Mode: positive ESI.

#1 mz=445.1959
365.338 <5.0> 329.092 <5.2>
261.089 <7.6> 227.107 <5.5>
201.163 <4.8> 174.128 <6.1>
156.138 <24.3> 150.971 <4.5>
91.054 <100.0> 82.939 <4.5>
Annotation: Small ions: 156.138 C9H18NO+, 91.054 C7H7+. Ranked ion formulas (unconfirmed): C18H34N2NaO7S+, score 0.25. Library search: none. RT 11.1 min.

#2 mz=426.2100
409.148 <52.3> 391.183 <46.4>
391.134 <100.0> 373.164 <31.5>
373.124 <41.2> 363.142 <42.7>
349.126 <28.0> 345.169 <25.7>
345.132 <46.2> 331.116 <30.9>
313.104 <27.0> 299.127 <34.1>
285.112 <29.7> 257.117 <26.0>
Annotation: Likely formula C21H28O8 ([M+NH4]+, ion C21H32NO8+). Much of the strong signal is not assigned to this ion. RT 4.9 min.

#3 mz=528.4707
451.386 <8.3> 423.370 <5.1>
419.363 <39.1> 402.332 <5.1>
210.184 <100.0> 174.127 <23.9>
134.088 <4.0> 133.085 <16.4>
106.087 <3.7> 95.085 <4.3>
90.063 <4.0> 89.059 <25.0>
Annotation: Small ions: 174.127 C12H16N+, 133.085 C6H13O3+, 89.059 C4H9O2+. Formula: undetermined. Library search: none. RT 10.8 min.

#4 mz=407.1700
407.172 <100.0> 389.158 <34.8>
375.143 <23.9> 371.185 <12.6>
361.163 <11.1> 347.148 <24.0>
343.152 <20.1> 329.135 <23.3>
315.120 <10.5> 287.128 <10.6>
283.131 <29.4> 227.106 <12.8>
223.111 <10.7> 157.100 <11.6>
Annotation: Likely formula C22H22N4O4 ([M+H]+, ion C22H23N4O4+). Likely class: Azoles. (p = 0.83). RT 5.8 min.
Possible structures for C22H22N4O4 [M+H]+ (probability): CCc1cc(-c2n[nH]c(CCC(=O)O)c2-c2nc3ccccc3n2C)c(O)cc1O 48% | other 52%
Annotated peaks: 157.100 = C12H13+ | 223.111 = C16H15O+ | 227.106 = C15H15O2+ | 283.131 = C18H19O3+ | 287.128 = C18H15N4+ | 315.120 = C16H17N3O4+• | 329.135 = C17H19N3O4+• | 343.152 = C18H21N3O4+• | 347.148 = C20H19N4O2+ | 375.143 = C21H19N4O3+ | 389.158 = C22H21N4O3+ | 407.172 = C22H23N4O4+ precursor

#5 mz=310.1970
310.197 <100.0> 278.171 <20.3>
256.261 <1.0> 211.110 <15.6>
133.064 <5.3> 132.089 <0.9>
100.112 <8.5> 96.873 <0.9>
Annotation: Neutral losses: CH4O to 278.171. Small ions: 100.112 C6H14N+. Formula: undetermined. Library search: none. RT 7.9 min.

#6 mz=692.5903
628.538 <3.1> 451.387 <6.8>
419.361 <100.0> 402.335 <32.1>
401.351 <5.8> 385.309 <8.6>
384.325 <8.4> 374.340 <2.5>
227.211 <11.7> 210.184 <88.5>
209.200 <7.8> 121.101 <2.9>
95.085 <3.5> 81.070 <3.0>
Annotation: Ranked ion formulas (unconfirmed): C41H78N3O5+, score 0.26. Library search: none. RT 11.2 min.

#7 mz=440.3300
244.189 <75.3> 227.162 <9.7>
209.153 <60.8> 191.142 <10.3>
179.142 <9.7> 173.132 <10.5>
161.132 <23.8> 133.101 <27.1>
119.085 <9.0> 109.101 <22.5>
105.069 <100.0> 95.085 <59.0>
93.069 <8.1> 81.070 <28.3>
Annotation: Small ions: 173.132 C13H17+, 161.132 C12H17+, 133.101 C10H13+, 119.085 C9H11+, 109.101 C8H13+, 105.069 C8H9+, 95.085 C7H11+, 93.069 C7H9+, 81.070 C6H9+. Formula: undetermined. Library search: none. RT 10.8 min.

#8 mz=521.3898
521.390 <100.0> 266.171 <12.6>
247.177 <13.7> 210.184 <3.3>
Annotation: Best ion formula, uncertain: C28H54N2NaO5+. (p = 0.53). RT 10.7 min.
Annotated peaks: 210.184 = C13H24NO+ | 247.177 = C13H24N2NaO+ | 266.171 = C13H25NNaO3+ | 521.390 = C28H54N2NaO5+ precursor

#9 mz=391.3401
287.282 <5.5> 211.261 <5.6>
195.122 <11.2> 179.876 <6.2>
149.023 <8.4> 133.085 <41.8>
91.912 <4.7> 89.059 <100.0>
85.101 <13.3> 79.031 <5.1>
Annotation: Tentatively 2-[2-[2-(2-tetradecoxyethoxy)ethoxy]ethoxy]ethanol, CCCCCCCCCCCCCCOCCOCCOCCOCCO or a related isomer (C22H46O5, [M+H]+). Likely class: Organooxygen compounds. (p = 0.67). RT 11.3 min.
Possible structures for C22H46O5 [M+H]+ (probability): 2-[2-[2-(2-tetradecoxyethoxy)ethoxy]ethoxy]ethanol, CCCCCCCCCCCCCCOCCOCCOCCOCCO 67% | other 33%
Annotated peaks: 85.101 = C6H13+ | 195.122 = C8H19O5+

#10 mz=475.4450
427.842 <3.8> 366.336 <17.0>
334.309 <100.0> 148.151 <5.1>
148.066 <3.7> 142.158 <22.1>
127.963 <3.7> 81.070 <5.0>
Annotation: Small ions: 142.158 C9H20N+, 81.070 C6H9+. Formula: undetermined. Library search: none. RT 11.4 min.

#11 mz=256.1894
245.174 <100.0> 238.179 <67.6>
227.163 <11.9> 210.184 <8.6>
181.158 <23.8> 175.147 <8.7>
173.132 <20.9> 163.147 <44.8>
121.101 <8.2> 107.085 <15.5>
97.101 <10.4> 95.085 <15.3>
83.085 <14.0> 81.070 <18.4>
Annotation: Ion formula C14H26NO3+; adduct and structure open. (p = 1.00). RT 7.9 min.
Annotated peaks: 81.070 = C6H9+ | 83.085 = C6H11+ | 95.085 = C7H11+ | 97.101 = C7H13+ | 107.085 = C8H11+ | 121.101 = C9H13+ | 163.147 = C12H19+ | 173.132 = C13H17+ | 175.147 = C13H19+ | 181.158 = C12H21O+ | 210.184 = C13H24NO+ | 227.163 = C13H23O3+ | 238.179 = C14H24NO2+

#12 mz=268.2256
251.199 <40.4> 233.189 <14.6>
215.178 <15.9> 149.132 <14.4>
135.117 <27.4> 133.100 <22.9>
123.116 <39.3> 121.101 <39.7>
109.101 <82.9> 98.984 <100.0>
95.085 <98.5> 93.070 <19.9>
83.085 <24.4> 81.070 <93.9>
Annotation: Ion formula C16H30NO2+; adduct and structure open. (p = 0.97). RT 10.2 min.
Annotated peaks: 81.070 = C6H9+ | 83.085 = C6H11+ | 93.070 = C7H9+ | 95.085 = C7H11+ | 109.101 = C8H13+ | 121.101 = C9H13+ | 123.116 = C9H15+ | 133.100 = C10H13+ | 135.117 = C10H15+ | 149.132 = C11H17+ | 215.178 = C16H23+ | 233.189 = C16H25O+ | 251.199 = C16H27O2+

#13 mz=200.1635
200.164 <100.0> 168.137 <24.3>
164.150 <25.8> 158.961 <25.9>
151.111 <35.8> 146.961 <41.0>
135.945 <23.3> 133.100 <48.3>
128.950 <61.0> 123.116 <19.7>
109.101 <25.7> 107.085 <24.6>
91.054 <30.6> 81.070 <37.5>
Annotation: Likely formula C11H21NO2 ([M+H]+, ion C11H22NO2+). (p = 0.85). RT 6.7 min.
Annotated peaks: 81.070 = C6H9+ | 91.054 = C7H7+ | 107.085 = C8H11+ | 109.101 = C8H13+ | 123.116 = C9H15+ | 133.100 = C10H13+ | 151.111 = C10H15O+ | 168.137 = C10H18NO+ | 200.164 = C11H22NO2+ precursor

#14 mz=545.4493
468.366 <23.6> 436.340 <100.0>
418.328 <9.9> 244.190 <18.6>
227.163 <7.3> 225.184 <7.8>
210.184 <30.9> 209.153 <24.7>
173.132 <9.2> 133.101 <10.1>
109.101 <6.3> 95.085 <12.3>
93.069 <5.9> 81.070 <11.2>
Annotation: Small ions: 173.132 C13H17+, 133.101 C10H13+, 109.101 C8H13+, 95.085 C7H11+, 93.069 C7H9+, 81.070 C6H9+. Ranked ion formulas (unconfirmed): C30H61N2O6+, score 0.37. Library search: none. RT 10.9 min.

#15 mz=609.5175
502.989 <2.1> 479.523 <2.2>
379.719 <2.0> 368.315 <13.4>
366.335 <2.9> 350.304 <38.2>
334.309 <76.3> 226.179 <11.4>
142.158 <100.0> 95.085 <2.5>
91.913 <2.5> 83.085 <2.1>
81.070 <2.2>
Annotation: Ranked ion formulas (unconfirmed): C36H69N2O5+, score 0.87. Assuming C36H69N2O5+: main product ions: 368.315 C22H42NO3+, 350.304 C22H40NO2+, 334.309 C22H40NO+, 226.179 C13H24NO2+, 142.158 C9H20N+. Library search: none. RT 11.3 min.

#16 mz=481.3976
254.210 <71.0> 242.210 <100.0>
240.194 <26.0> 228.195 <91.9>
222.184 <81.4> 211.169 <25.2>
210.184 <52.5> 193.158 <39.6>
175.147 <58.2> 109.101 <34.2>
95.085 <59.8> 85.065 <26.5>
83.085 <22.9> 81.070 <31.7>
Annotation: Ranked ion formulas (unconfirmed): C28H53N2O4+, score 0.87. Assuming C28H53N2O4+: fragment formulas: 254.210 C15H28NO2+, 242.210 C14H28NO2+, 240.194 C14H26NO2+, 228.195 C13H26NO2+, 222.184 C14H24NO+, 211.169 C13H23O2+, 210.184 C13H24NO+, 193.158 C13H21O+, 175.147 C13H19+, 109.101 C8H13+, 95.085 C7H11+, 85.065 C5H9O+, 83.085 C6H11+, 81.070 C6H9+. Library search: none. RT 10.7 min.

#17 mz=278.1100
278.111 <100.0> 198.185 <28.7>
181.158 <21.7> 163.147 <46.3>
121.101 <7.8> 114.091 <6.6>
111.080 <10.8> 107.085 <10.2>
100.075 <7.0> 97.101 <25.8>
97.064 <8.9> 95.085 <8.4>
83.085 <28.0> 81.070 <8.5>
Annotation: Best ion formula, uncertain: C12H25BrNO+. (p = 0.70). RT 9.9 min.
Possible structures for C12H24BrNO [M+H]+ (probability): 12-bromododecanamide, NC(=O)CCCCCCCCCCCBr 37% | other 63%
Annotated peaks: 81.070 = C6H9+ | 83.085 = C6H11+ | 95.085 = C7H11+ | 97.064 = C6H9O+ | 97.101 = C7H13+ | 100.075 = C5H10NO+ | 107.085 = C8H11+ | 111.080 = C7H11O+ | 114.091 = C6H12NO+ | 121.101 = C9H13+ | 198.185 = C12H24NO+ | 278.111 = C12H25BrNO+ precursor

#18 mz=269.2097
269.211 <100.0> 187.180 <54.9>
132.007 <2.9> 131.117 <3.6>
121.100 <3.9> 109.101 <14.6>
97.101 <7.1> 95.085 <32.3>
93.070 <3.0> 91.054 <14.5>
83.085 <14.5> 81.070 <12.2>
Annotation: Ion formula C16H29O3+; adduct and structure open. Another ion of the same compound would help confirm this. (p = 0.90). RT 9.2 min.
Annotated peaks: 81.070 = C6H9+ | 83.085 = C6H11+ | 91.054 = C7H7+ | 93.070 = C7H9+ | 95.085 = C7H11+ | 97.101 = C7H13+ | 109.101 = C8H13+ | 121.100 = C9H13+ | 269.211 = C16H29O3+ precursor

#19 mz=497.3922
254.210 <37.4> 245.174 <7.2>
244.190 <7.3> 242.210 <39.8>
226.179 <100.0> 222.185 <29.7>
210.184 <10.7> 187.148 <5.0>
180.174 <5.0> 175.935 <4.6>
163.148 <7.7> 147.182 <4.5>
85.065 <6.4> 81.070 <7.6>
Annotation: Best ion formula, uncertain: C28H53N2O5+. (p = 0.73). RT 10.4 min.
Annotated peaks: 81.070 = C6H9+ | 85.065 = C5H9O+ | 163.148 = C12H19+ | 180.174 = C12H22N+ | 187.148 = C14H19+ | 210.184 = C13H24NO+ | 222.185 = C14H24NO+ | 226.179 = C13H24NO2+ | 242.210 = C14H28NO2+ | 244.190 = C13H26NO3+ | 245.174 = C13H25O4+ | 254.210 = C15H28NO2+

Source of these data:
Source given for the study: environmental samples
Mass spectrometer: Q Exactive
Material: soil dissolved organic matter
Extract: solid phase extraction (PPL), methanol
Setting: Amazon rain-forest soil
Method: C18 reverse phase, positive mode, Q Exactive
Title: Soil DOM
Keywords: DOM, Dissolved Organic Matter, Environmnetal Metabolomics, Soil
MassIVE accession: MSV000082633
